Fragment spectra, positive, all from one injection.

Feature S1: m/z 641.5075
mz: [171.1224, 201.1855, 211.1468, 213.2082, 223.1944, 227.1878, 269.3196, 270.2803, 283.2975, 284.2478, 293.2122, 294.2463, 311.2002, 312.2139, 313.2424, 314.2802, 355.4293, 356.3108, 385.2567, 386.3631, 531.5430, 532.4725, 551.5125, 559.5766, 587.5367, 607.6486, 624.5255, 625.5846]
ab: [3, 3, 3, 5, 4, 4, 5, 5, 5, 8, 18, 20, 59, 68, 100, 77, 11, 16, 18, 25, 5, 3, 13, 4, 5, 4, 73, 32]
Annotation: Ion formula probably C41H69O5+. This scan alone may not settle the call. Much of the strong signal is not assigned to this ion. tR 57.7 min.

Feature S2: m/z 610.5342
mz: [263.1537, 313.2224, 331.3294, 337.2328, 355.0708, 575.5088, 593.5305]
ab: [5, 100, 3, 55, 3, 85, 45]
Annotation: Ion formula probably C37H72NO5+. tR 58.6 min.

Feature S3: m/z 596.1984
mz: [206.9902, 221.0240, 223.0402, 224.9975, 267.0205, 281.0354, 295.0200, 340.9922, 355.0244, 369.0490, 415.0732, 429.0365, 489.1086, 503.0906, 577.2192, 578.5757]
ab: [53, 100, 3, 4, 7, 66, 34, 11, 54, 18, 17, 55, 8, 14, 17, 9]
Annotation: Reads as siloxane background ion. This scan alone may not settle the call. tR 58.7 min.

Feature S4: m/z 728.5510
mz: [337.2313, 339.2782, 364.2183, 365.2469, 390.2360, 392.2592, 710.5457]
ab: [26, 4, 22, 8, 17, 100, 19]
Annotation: Likely formula C41H78NO7P ([M+H]+, ion C41H79NO7P+). Likely class: Glycerophospholipids. This scan alone may not settle the call. tR 58.5 min.
Peaks: m/z 710.5457 C41H77NO6P+ (H2O lost)

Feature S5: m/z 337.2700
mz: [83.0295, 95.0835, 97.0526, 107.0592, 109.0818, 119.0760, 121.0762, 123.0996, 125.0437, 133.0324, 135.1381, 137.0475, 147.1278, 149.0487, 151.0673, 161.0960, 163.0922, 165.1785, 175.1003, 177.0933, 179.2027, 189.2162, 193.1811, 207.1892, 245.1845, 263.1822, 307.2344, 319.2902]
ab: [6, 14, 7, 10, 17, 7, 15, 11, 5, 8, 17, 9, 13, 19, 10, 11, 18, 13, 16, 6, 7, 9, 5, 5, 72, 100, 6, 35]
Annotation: Ion formula C21H37O3+; adduct and structure open. This scan alone may not settle the call. Much of the strong signal is not assigned to this ion. tR 58.5 min.

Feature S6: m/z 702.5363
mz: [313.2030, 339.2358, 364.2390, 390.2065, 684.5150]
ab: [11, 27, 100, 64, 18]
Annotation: Ion formula probably C39H77NO7P+. tR 57.3 min.

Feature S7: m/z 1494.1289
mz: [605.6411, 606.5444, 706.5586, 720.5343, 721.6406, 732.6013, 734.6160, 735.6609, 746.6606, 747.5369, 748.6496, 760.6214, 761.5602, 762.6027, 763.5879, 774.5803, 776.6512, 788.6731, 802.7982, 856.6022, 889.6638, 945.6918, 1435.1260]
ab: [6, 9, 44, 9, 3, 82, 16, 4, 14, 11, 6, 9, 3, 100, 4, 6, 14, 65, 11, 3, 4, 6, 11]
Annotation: Ion formula probably C80H164N2NaO16P2+. This ion alone may not settle the call. Much of the strong signal is not assigned to this ion. tR 58.5 min.

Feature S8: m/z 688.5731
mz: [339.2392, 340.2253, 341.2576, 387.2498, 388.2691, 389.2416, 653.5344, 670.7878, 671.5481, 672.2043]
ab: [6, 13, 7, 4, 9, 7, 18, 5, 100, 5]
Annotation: Ion formula probably C43H76NO5+. The selected precursor is its M+2 isotope peak. tR 58.8 min.

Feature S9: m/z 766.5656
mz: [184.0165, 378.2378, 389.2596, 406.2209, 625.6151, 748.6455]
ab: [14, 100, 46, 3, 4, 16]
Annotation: Ion formula C44H81NO7P+; adduct and structure open. Likely class: Glycerophospholipids. This scan alone may not settle the call. tR 58.5 min.
Peaks: m/z 378.2378 C18H37NO5P+

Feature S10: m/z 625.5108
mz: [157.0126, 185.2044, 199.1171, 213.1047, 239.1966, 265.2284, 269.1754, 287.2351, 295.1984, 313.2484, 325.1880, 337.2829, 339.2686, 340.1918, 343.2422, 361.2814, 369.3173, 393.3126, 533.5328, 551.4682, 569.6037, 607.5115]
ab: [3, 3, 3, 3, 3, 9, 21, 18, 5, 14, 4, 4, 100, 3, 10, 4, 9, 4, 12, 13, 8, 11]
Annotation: Ion formula probably C41H69O4+. This scan alone may not settle the call. tR 58.6 min.

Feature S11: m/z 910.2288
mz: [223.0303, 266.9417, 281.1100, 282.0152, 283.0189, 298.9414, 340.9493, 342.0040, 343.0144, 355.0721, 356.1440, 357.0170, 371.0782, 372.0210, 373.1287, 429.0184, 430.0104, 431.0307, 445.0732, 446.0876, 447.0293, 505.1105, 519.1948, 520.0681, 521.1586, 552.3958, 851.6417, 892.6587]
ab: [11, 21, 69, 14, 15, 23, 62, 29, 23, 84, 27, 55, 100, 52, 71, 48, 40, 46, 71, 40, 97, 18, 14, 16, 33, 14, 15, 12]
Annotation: Reads as siloxane background ion. This scan alone may not settle the call. tR 58.5 min.

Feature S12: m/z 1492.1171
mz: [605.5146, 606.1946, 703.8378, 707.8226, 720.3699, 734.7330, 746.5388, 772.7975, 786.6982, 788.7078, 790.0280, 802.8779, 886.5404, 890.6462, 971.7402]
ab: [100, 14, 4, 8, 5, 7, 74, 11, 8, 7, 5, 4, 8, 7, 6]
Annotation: Ion formula probably C82H161N2O16P2+. This ion alone may not settle the call. Much of the strong signal is not assigned to this ion. tR 58.7 min.

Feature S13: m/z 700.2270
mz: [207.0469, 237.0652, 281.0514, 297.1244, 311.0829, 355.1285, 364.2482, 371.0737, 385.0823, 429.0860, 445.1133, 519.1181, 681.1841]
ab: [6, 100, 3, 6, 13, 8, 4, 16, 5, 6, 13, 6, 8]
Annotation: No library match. Formula candidates: C34H39FN3O10S+, score 0.81. If right, neutral C34H38FN3O10S, [M+H]+. tR 58.6 min.

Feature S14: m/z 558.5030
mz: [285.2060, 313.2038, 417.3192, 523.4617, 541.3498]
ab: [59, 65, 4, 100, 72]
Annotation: Ion formula probably C33H68NO5+. This scan alone may not settle the call. tR 57.5 min.

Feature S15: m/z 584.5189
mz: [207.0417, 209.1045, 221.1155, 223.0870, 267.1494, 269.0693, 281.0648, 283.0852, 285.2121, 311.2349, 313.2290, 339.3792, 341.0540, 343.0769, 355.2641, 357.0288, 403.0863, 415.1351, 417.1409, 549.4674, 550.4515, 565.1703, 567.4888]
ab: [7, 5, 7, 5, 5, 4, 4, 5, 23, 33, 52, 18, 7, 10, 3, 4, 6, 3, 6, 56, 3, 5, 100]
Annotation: Ion formula probably C35H70NO5+. Much of the strong signal is not assigned to this ion. tR 57.8 min.

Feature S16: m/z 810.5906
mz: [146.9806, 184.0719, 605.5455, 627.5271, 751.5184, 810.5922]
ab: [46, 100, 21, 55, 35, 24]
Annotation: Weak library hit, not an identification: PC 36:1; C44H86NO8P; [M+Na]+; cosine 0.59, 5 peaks. No formula scored well. Mass differences fit C3H9N to 751.5184. tR 58.9 min.

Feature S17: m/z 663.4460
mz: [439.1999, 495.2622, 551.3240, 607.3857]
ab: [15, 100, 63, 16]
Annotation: [M+H]+ of C42H63O4P; probably Tris(2,4-di-tert-butylphenyl)phosphate, CC(C)(C)c1ccc(OP(=O)(Oc2ccc(C(C)(C)C)cc2C(C)(C)C)Oc2ccc(C(C)(C)C)cc2C(C)(C)C)c(C(C)(C)C)c1 or a near isomer. Likely class: Organic phosphoric acids and derivatives. tR 57.9 min.
Ranked candidates for C42H63O4P [M+H]+: Tris(2,4-di-tert-butylphenyl)phosphate, CC(C)(C)c1ccc(OP(=O)(Oc2ccc(C(C)(C)C)cc2C(C)(C)C)Oc2ccc(C(C)(C)C)cc2C(C)(C)C)c(C(C)(C)C)c1 0.40; tris(3,5-ditert-butylphenyl) phosphate, CC(C)(C)c1cc(OP(=O)(Oc2cc(C(C)(C)C)cc(C(C)(C)C)c2)Oc2cc(C(C)(C)C)cc(C(C)(C)C)c2)cc(C(C)(C)C)c1 0.04; other 0.56
Peaks: m/z 607.3857 C38H56O4P+ (C4H8 lost); m/z 551.3240 C34H48O4P+ (C8H16 lost); m/z 495.2622 C30H40O4P+ (C12H24 lost); m/z 439.1999 C26H32O4P+

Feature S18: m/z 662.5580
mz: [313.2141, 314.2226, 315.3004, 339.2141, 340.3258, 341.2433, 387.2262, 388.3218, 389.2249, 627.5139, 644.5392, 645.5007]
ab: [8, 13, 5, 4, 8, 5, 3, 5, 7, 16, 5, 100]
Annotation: Ion formula probably C41H74NO5+. The selected precursor is its M+2 isotope peak. tR 58.5 min.

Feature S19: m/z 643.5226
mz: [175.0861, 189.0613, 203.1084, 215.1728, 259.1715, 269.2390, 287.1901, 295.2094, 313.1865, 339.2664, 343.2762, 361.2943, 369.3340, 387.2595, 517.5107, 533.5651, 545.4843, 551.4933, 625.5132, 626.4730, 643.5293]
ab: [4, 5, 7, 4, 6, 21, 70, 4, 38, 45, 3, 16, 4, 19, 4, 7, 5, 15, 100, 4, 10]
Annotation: Ion formula C41H71O5+; adduct and structure open. This scan alone may not settle the call. Much of the strong signal is not assigned to this ion. tR 58.6 min.

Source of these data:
Sample origin: Mus musculus
Material: lung
Strain: C57BL/6J
Method: LC-MS/MS lipidomics, HSS T3 column, Velos Orbitrap, positive mode
Data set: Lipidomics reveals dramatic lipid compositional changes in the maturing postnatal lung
